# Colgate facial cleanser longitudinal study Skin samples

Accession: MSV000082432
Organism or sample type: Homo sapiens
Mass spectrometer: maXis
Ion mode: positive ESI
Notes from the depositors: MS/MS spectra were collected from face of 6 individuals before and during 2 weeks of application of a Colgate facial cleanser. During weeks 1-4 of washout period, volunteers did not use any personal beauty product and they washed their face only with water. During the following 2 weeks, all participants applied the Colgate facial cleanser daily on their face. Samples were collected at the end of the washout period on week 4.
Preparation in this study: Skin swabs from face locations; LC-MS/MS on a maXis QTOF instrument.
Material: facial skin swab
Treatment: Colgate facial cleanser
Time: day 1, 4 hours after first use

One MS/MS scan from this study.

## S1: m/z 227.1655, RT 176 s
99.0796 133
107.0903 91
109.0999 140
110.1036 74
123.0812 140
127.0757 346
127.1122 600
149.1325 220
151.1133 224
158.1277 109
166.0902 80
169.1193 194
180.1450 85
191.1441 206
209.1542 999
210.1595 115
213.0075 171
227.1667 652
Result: Tentative formulas, best first: C13H23O3+ (57% of fragment height). If C13H23O3+: main product ions: 209.1542 C13H21O2+, 191.1441 C13H19O+, 149.1325 C11H17+, 127.1122 C8H15O+, 127.0757 C7H11O2+, 123.0812 C8H11O+, 109.0999 C8H13+, 99.0796 C6H11O+. Precursor loses H2O to 209.1542, 2 H2O to 191.1441.
